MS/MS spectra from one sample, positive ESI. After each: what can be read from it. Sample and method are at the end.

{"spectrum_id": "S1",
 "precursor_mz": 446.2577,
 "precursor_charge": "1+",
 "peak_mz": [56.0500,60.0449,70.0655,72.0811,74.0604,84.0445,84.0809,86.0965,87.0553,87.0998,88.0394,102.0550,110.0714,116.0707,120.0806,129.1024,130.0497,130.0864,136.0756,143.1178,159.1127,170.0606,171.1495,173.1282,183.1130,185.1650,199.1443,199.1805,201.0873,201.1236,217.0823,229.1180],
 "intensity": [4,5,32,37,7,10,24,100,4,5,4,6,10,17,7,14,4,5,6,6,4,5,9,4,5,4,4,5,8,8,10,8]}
Best ion formula, uncertain: C19H36N5O7+. Retention time: 1.8 min.
Fragment ions: m/z 229.1180 C10H17N2O4+; m/z 217.0823 C8H13N2O5+; m/z 201.1236 C9H17N2O3+; m/z 201.0873 C8H13N2O4+; m/z 199.1805 C11H23N2O+; m/z 199.1443 C10H19N2O2+; m/z 185.1650 C10H21N2O+; m/z 183.1130 C9H15N2O2+; m/z 173.1282 C8H17N2O2+; m/z 171.1495 C9H19N2O+; m/z 170.0606 C11H8NO+; m/z 159.1127 C7H15N2O2+; m/z 143.1178 C7H15N2O+; m/z 136.0756 C8H10NO+; m/z 130.0864 C6H12NO2+; m/z 130.0497 C5H8NO3+; m/z 129.1024 C6H13N2O+; m/z 120.0806 C8H10N+; m/z 116.0707 C5H10NO2+; m/z 110.0714 C5H8N3+; m/z 102.0550 C4H8NO2+; m/z 88.0394 C3H6NO2+; m/z 87.0553 C3H7N2O+; m/z 86.0965 C5H12N+; m/z 84.0809 C5H10N+; m/z 84.0445 C4H6NO+; m/z 74.0604 C3H8NO+; m/z 72.0811 C4H10N+; m/z 70.0655 C4H8N+; m/z 60.0449 C2H6NO+; m/z 56.0500 C3H6N+

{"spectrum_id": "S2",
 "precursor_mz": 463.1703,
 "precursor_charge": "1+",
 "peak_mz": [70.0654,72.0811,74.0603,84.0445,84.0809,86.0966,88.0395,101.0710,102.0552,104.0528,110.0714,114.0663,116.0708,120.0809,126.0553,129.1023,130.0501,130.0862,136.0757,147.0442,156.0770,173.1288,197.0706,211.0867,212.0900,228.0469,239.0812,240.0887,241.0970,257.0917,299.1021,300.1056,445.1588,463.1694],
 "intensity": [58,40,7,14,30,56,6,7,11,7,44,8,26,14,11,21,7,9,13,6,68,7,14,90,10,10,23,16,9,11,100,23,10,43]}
Likely metal adduct ion. Retention time: 1.8 min.

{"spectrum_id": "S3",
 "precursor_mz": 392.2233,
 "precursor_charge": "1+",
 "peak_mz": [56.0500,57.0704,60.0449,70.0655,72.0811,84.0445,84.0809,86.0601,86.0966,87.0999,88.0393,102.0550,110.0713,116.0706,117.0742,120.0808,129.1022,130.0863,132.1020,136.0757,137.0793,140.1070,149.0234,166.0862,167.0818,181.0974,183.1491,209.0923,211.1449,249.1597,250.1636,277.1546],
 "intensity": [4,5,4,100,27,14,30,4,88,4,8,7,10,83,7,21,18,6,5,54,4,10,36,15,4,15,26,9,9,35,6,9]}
By mass alone: 120.0808 C8H10N+, 116.0706 C5H10NO2+, 102.0550 C4H8NO2+, 88.0393 C3H6NO2+, 86.0966 C5H12N+, 84.0809 C5H10N+, 84.0445 C4H6NO+, 72.0811 C4H10N+, 70.0655 C4H8N+. Formula: undetermined. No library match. Retention time: 1.9 min.

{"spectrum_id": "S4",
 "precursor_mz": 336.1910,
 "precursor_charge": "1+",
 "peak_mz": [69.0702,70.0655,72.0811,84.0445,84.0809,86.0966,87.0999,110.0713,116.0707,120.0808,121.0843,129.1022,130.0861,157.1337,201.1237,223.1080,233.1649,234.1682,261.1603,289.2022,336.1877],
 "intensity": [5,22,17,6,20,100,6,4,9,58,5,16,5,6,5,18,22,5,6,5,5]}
[M+H]+ of C17H25N3O4; a weak lead is Leu-Phe-Gly, CC(C)CC(N)C(=O)NC(Cc1ccccc1)C(=O)NCC(=O)O or something close to it. Class: Polypeptides. Retention time: 1.8 min.
Chance of each structure for C17H25N3O4 [M+H]+: Leu-Phe-Gly, CC(C)CC(N)C(=O)NC(Cc1ccccc1)C(=O)NCC(=O)O 38%; Ile-Phe-Gly, CCC(C)C(N)C(=O)NC(Cc1ccccc1)C(=O)NCC(=O)O 7%; something else 55%
Fragment ions: m/z 336.1877 C17H26N3O4+ (precursor); m/z 261.1603 C15H21N2O2+ (C2H5NO2 lost); m/z 233.1649 C14H21N2O+; m/z 223.1080 C11H15N2O3+; m/z 201.1237 C9H17N2O3+; m/z 157.1337 C8H17N2O+; m/z 130.0861 C6H12NO2+; m/z 129.1022 C6H13N2O+; m/z 120.0808 C8H10N+; m/z 116.0707 C5H10NO2+; m/z 110.0713 C5H8N3+; m/z 86.0966 C5H12N+; m/z 84.0809 C5H10N+; m/z 84.0445 C4H6NO+; m/z 72.0811 C4H10N+; m/z 70.0655 C4H8N+; m/z 69.0702 C5H9+

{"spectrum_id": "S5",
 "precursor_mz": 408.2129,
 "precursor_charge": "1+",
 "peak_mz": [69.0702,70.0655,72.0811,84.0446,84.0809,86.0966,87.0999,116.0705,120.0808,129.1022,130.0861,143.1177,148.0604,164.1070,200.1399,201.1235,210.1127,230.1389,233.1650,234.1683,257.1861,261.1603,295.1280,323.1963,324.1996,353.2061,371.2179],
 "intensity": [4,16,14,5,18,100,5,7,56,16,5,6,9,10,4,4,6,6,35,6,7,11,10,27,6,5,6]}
[M+H]+ of C20H29N3O6; a weak lead is Leu-Phe-Glu, CC(C)CC(N)C(=O)NC(Cc1ccccc1)C(=O)NC(CCC(=O)O)C(=O)O or something close to it. Class: Polypeptides. Retention time: 1.8 min.
Chance of each structure for C20H29N3O6 [M+H]+: Ile-Phe-Glu, CCC(C)C(N)C(=O)NC(Cc1ccccc1)C(=O)NC(CCC(=O)O)C(=O)O 17%; Leu-Phe-Glu, CC(C)CC(N)C(=O)NC(Cc1ccccc1)C(=O)NC(CCC(=O)O)C(=O)O 12%; something else 71%
Fragment ions: m/z 353.2061 C18H29N2O5+ (C2HNO lost); m/z 323.1963 C17H27N2O4+ (C3H3NO2 lost); m/z 295.1280 C14H19N2O5+; m/z 261.1603 C15H21N2O2+; m/z 257.1861 C13H25N2O3+; m/z 233.1650 C14H21N2O+; m/z 230.1389 C11H20NO4+; m/z 210.1127 C11H16NO3+; m/z 201.1235 C9H17N2O3+; m/z 200.1399 C9H18N3O2+; m/z 164.1070 C10H14NO+; m/z 148.0604 C5H10NO4+; m/z 143.1177 C7H15N2O+; m/z 130.0861 C6H12NO2+; m/z 129.1022 C6H13N2O+; m/z 120.0808 C8H10N+; m/z 116.0705 C5H10NO2+; m/z 86.0966 C5H12N+; m/z 84.0809 C5H10N+; m/z 84.0446 C4H6NO+; m/z 72.0811 C4H10N+; m/z 70.0655 C4H8N+; m/z 69.0702 C5H9+

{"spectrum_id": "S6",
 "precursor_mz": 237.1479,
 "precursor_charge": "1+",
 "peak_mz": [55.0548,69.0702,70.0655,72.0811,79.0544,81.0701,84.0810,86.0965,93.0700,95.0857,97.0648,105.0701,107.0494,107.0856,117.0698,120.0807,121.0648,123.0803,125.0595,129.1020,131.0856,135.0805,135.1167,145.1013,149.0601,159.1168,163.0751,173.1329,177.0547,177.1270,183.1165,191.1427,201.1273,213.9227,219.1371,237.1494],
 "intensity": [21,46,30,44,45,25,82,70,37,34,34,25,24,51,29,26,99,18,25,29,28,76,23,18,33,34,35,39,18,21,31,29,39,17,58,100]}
Precursor loses H2O to 219.1371, 2 H2O to 201.1273, 3 H2O to 183.1165, CH2O2 + H2O to 173.1329. By mass alone: 173.1329 C13H17+, 159.1168 C12H15+, 145.1013 C11H13+, 135.1167 C10H15+, 131.0856 C10H11+, 117.0698 C9H9+, 107.0856 C8H11+, 105.0701 C8H9+, 95.0857 C7H11+, 93.0700 C7H9+, 86.0965 C5H12N+, 84.0810 C5H10N+, 81.0701 C6H9+, 79.0544 C6H7+, 72.0811 C4H10N+, 70.0655 C4H8N+, 69.0702 C5H9+, 55.0548 C4H7+. Formula: undetermined. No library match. Retention time: 1.9 min.

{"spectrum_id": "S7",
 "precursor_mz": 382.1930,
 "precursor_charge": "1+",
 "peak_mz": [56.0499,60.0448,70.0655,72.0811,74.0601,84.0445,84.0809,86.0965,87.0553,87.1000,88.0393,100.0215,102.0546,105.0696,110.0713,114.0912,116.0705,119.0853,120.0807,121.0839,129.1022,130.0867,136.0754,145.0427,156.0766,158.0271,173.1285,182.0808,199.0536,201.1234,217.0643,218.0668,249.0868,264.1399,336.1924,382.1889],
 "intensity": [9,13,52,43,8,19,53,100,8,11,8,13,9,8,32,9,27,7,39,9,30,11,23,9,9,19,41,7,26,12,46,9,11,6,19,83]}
Ion C16H29N3NaO6+, likely [M+Na]+ of C16H29N3O6; structure open. This ion alone may not settle the call. Retention time: 1.9 min.
Fragment ions: m/z 201.1234 C9H17N2O3+; m/z 182.0808 C9H12NO3+; m/z 173.1285 C8H17N2O2+; m/z 156.0766 C6H10N3O2+; m/z 136.0754 C8H10NO+; m/z 130.0867 C6H12NO2+; m/z 129.1022 C6H13N2O+; m/z 120.0807 C8H10N+; m/z 119.0853 C9H11+; m/z 116.0705 C5H10NO2+; m/z 114.0912 C6H12NO+; m/z 110.0713 C5H8N3+; m/z 105.0696 C8H9+; m/z 102.0546 C4H8NO2+; m/z 88.0393 C3H6NO2+; m/z 87.0553 C3H7N2O+; m/z 86.0965 C5H12N+; m/z 84.0809 C5H10N+; m/z 84.0445 C4H6NO+; m/z 74.0601 C3H8NO+; m/z 72.0811 C4H10N+; m/z 70.0655 C4H8N+; m/z 60.0448 C2H6NO+; m/z 56.0499 C3H6N+

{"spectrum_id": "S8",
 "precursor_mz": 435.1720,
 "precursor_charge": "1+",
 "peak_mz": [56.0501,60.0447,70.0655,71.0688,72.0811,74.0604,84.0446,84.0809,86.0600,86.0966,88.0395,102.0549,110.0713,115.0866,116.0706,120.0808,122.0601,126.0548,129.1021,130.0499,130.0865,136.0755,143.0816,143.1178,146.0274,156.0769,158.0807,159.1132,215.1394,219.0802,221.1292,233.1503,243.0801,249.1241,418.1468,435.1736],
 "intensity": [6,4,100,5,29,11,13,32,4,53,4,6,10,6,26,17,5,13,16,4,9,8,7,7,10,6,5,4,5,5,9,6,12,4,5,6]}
Ranked ion formulas (unconfirmed): C16H27N4O10+ (92% of fragment height); C17H31N4O5S2+ (100% of fragment height). The first would be C16H26N4O10 as [M+H]+. Under C16H27N4O10+: peaks explained: 418.1468 C16H24N3O10+, 249.1241 C13H17N2O3+, 233.1503 C10H21N2O4+, 221.1292 C12H17N2O2+, 215.1394 C10H19N2O3+, 159.1132 C7H15N2O2+, 158.0807 C7H12NO3+, 156.0769 C6H10N3O2+, 143.1178 C7H15N2O+, 143.0816 C6H11N2O2+, 136.0755 C8H10NO+, 130.0865 C6H12NO2+, 130.0499 C5H8NO3+, 129.1021 C6H13N2O+, 126.0548 C6H8NO2+, 122.0601 C7H8NO+, 120.0808 C8H10N+, 116.0706 C5H10NO2+, 115.0866 C5H11N2O+, 110.0713 C5H8N3+, 102.0549 C4H8NO2+, 88.0395 C3H6NO2+, 86.0966 C5H12N+, 86.0600 C4H8NO+, 84.0809 C5H10N+, 84.0446 C4H6NO+, 74.0604 C3H8NO+, 72.0811 C4H10N+, 70.0655 C4H8N+, 60.0447 C2H6NO+, 56.0501 C3H6N+. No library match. Retention time: 1.9 min.

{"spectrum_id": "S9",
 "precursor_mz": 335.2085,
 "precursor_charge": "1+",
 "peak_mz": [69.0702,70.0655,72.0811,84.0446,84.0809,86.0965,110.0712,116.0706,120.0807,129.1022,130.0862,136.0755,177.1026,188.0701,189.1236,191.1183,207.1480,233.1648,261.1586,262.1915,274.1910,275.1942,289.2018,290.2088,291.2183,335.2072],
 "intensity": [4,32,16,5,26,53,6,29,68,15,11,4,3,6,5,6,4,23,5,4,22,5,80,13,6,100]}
Best ion formula, uncertain: C17H27N4O3+. A better scan would help confirm this. Retention time: 1.9 min.
Fragment ions: m/z 335.2072 C17H27N4O3+ (precursor); m/z 291.2183 C16H27N4O+ (CO2 lost); m/z 290.2088 C16H26N4O+•; m/z 289.2018 C16H25N4O+ (CH2O2 lost); m/z 274.1910 C16H24N3O+ (CH3NO2 lost); m/z 262.1915 C15H24N3O+ (C2H3NO2 lost); m/z 261.1586 C15H21N2O2+ (C2H6N2O lost); m/z 233.1648 C14H21N2O+; m/z 207.1480 C12H19N2O+; m/z 191.1183 C11H15N2O+; m/z 189.1236 C8H17N2O3+; m/z 188.0701 C11H10NO2+; m/z 177.1026 C10H13N2O+; m/z 136.0755 C8H10NO+; m/z 130.0862 C6H12NO2+; m/z 129.1022 C6H13N2O+; m/z 120.0807 C8H10N+; m/z 116.0706 C5H10NO2+; m/z 110.0712 C5H8N3+; m/z 86.0965 C5H12N+; m/z 84.0809 C5H10N+; m/z 84.0446 C4H6NO+; m/z 72.0811 C4H10N+; m/z 70.0655 C4H8N+; m/z 69.0702 C5H9+

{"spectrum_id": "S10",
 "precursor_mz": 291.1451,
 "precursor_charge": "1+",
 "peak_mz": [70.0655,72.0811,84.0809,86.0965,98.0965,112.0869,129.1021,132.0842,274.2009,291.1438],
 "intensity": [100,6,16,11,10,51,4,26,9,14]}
Best ion formula, uncertain: C14H19N4O3+. The call may need more than this one scan. Retention time: 1.9 min.
Chance of each structure for C14H18N4O3 [M+H]+: N=C(N)NCC(O)CC(=O)NC(=O)C=Cc1ccccc1 (in silico) 13%; something else 87%
Fragment ions: m/z 291.1438 C14H19N4O3+ (precursor); m/z 129.1021 C6H13N2O+; m/z 112.0869 C5H10N3+; m/z 98.0965 C6H12N+; m/z 86.0965 C5H12N+; m/z 84.0809 C5H10N+; m/z 72.0811 C4H10N+; m/z 70.0655 C4H8N+

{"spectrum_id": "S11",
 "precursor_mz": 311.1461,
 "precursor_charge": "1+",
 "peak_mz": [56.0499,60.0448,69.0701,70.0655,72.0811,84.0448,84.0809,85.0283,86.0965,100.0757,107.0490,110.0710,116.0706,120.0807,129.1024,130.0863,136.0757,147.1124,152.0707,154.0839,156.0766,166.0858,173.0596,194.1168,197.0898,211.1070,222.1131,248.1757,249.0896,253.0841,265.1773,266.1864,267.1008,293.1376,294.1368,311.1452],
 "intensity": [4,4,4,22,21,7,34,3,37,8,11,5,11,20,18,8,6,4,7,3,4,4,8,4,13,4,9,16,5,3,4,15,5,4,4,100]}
Best ion formula, uncertain: C12H19N6O4+. The call may need more than this one scan. Retention time: 1.8 min.
Chance of each structure for C6H9N3O2 [2M+H]+: histidine, NC(Cc1c[nH]cn1)C(=O)O 30%; something else 70%
Fragment ions: m/z 311.1452 C12H19N6O4+ (precursor); m/z 211.1070 C10H15N2O3+; m/z 197.0898 C7H11N5O2+•; m/z 166.0858 C9H12NO2+; m/z 156.0766 C6H10N3O2+; m/z 152.0707 C8H10NO2+; m/z 147.1124 C6H15N2O2+; m/z 136.0757 C8H10NO+; m/z 130.0863 C6H12NO2+; m/z 129.1024 C6H13N2O+; m/z 120.0807 C8H10N+; m/z 116.0706 C5H10NO2+; m/z 110.0710 C5H8N3+; m/z 107.0490 C7H7O+; m/z 100.0757 C5H10NO+; m/z 86.0965 C5H12N+; m/z 85.0283 C4H5O2+; m/z 84.0809 C5H10N+; m/z 84.0448 C4H6NO+; m/z 72.0811 C4H10N+; m/z 70.0655 C4H8N+; m/z 69.0701 C5H9+; m/z 60.0448 C2H6NO+; m/z 56.0499 C3H6N+

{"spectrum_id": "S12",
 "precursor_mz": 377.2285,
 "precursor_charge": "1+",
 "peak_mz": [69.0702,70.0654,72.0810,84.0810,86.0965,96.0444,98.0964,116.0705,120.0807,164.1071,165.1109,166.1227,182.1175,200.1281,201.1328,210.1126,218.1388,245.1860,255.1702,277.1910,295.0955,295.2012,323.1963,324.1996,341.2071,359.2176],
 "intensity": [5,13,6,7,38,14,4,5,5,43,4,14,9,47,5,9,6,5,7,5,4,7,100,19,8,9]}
Ion C17H33N2O7+, likely [M+H]+ of C17H32N2O7; structure open. Class: Carboxylic acids and derivatives. Retention time: 1.9 min.
Fragment ions: m/z 359.2176 C17H31N2O6+ (H2O lost); m/z 341.2071 C17H29N2O5+ (2 H2O lost); m/z 323.1963 C17H27N2O4+ (3 H2O lost); m/z 295.2012 C16H27N2O3+ (CH6O4 lost); m/z 277.1910 C16H25N2O2+; m/z 255.1702 C13H23N2O3+; m/z 245.1860 C12H25N2O3+; m/z 218.1388 C10H20NO4+; m/z 200.1281 C10H18NO3+; m/z 182.1175 C10H16NO2+; m/z 166.1227 C10H16NO+; m/z 164.1071 C10H14NO+; m/z 120.0807 C8H10N+; m/z 116.0705 C5H10NO2+; m/z 98.0964 C6H12N+; m/z 96.0444 C5H6NO+; m/z 86.0965 C5H12N+; m/z 84.0810 C5H10N+; m/z 72.0810 C4H10N+; m/z 70.0654 C4H8N+; m/z 69.0702 C5H9+

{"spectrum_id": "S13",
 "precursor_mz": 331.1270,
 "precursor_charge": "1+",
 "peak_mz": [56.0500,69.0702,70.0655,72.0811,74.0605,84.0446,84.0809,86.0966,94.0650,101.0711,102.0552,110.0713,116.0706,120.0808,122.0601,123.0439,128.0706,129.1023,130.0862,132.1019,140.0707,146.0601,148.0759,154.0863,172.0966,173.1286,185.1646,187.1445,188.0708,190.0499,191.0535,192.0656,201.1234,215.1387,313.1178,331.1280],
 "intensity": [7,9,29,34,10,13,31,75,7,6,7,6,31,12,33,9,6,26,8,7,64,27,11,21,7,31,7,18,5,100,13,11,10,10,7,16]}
By mass alone: 120.0808 C8H10N+, 116.0706 C5H10NO2+, 102.0552 C4H8NO2+, 101.0711 C4H9N2O+, 94.0650 C6H8N+, 86.0966 C5H12N+, 84.0809 C5H10N+, 84.0446 C4H6NO+, 74.0605 C3H8NO+, 72.0811 C4H10N+, 70.0655 C4H8N+, 69.0702 C5H9+, 56.0500 C3H6N+. Ranked ion formulas (unconfirmed): C17H19N2O5+ (92% of fragment height). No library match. Retention time: 1.8 min.

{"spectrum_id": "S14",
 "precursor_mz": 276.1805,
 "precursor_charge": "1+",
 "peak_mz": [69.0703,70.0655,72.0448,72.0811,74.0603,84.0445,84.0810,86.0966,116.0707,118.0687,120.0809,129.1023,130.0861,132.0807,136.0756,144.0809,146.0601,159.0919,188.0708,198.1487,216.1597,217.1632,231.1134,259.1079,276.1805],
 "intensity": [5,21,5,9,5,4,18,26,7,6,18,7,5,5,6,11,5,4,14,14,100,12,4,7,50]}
Ion C13H26NO5+, likely [M+H]+ of C13H25NO5; structure open. Retention time: 1.8 min.
Fragment ions: m/z 276.1805 C13H26NO5+ (precursor); m/z 216.1597 C11H22NO3+ (C2H4O2 lost); m/z 198.1487 C11H20NO2+ (C2H6O3 lost); m/z 146.0601 C9H8NO+; m/z 144.0809 C10H10N+; m/z 136.0756 C8H10NO+; m/z 132.0807 C9H10N+; m/z 130.0861 C6H12NO2+; m/z 120.0809 C8H10N+; m/z 116.0707 C5H10NO2+; m/z 86.0966 C5H12N+; m/z 84.0810 C5H10N+; m/z 84.0445 C4H6NO+; m/z 74.0603 C3H8NO+; m/z 72.0811 C4H10N+; m/z 72.0448 C3H6NO+; m/z 70.0655 C4H8N+; m/z 69.0703 C5H9+

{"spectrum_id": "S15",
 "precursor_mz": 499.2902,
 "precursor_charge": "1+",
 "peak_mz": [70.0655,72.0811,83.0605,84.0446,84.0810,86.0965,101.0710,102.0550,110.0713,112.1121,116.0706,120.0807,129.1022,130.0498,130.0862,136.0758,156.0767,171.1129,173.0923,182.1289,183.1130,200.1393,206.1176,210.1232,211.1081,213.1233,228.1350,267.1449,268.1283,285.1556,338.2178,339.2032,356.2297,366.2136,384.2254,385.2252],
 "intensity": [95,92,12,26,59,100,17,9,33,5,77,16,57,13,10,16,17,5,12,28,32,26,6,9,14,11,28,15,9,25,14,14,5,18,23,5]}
Ion C22H39N6O7+, likely [M+H]+ of C22H38N6O7; structure open. Retention time: 1.9 min.
Chance of each structure for C22H38N6O7 [M+H]+: CC(C)C(NC(=O)C(N)CCC(N)=O)C(=O)NCC(=O)NC(C(=O)N1CCCC1C(=O)O)C(C)C (in silico) 11%; something else 89%
Fragment ions: m/z 385.2252 C21H29N4O3+; m/z 366.2136 C17H28N5O4+; m/z 356.2297 C16H30N5O4+; m/z 339.2032 C16H27N4O4+; m/z 285.1556 C12H21N4O4+; m/z 268.1283 C12H18N3O4+; m/z 228.1350 C10H18N3O3+; m/z 213.1233 C10H17N2O3+; m/z 211.1081 C10H15N2O3+; m/z 210.1232 C10H16N3O2+; m/z 206.1176 C12H16NO2+; m/z 200.1393 C9H18N3O2+; m/z 183.1130 C9H15N2O2+; m/z 182.1289 C9H16N3O+; m/z 173.0923 C7H13N2O3+; m/z 171.1129 C8H15N2O2+; m/z 156.0767 C6H10N3O2+; m/z 136.0758 C8H10NO+; m/z 130.0862 C6H12NO2+; m/z 130.0498 C5H8NO3+; m/z 129.1022 C6H13N2O+; m/z 120.0807 C8H10N+; m/z 116.0706 C5H10NO2+; m/z 112.1121 C7H14N+; m/z 110.0713 C5H8N3+; m/z 102.0550 C4H8NO2+; m/z 101.0710 C4H9N2O+; m/z 86.0965 C5H12N+; m/z 84.0810 C5H10N+; m/z 84.0446 C4H6NO+; m/z 83.0605 C4H7N2+; m/z 72.0811 C4H10N+; m/z 70.0655 C4H8N+

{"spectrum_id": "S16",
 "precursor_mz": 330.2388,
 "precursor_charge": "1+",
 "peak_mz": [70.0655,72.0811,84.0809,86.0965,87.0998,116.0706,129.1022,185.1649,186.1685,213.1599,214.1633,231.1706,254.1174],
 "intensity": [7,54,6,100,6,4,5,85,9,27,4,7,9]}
Ion C16H32N3O4+, likely [M+H]+ of C16H31N3O4; structure open. Retention time: 1.9 min.
Chance of each structure for C16H31N3O4 [M+H]+: Leu-Val-Val, CC(C)CC(N)C(=O)NC(C(=O)NC(C(=O)O)C(C)C)C(C)C 11%; Ile-Val-Val, CCC(C)C(N)C(=O)NC(C(=O)NC(C(=O)O)C(C)C)C(C)C 5%; Val-Ile-Val, CCC(C)C(NC(=O)C(N)C(C)C)C(=O)NC(C(=O)O)C(C)C 5%; Val-Leu-Val, CC(C)CC(NC(=O)C(N)C(C)C)C(=O)NC(C(=O)O)C(C)C 3%; something else 76%
Fragment ions: m/z 231.1706 C11H23N2O3+ (C5H9NO lost); m/z 213.1599 C11H21N2O2+; m/z 185.1649 C10H21N2O+; m/z 129.1022 C6H13N2O+; m/z 116.0706 C5H10NO2+; m/z 86.0965 C5H12N+; m/z 84.0809 C5H10N+; m/z 72.0811 C4H10N+; m/z 70.0655 C4H8N+

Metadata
Organism: Mus musculus
MS platform: Q Exactive
Study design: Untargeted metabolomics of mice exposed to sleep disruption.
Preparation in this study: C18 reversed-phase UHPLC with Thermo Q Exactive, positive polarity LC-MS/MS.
Sample: method: C18 reversed-phase UHPLC, positive mode, Q Exactive; strain: C57BL/6N; treatment: sleep disruption (group not specified)
Dataset: ONR MouseStudy
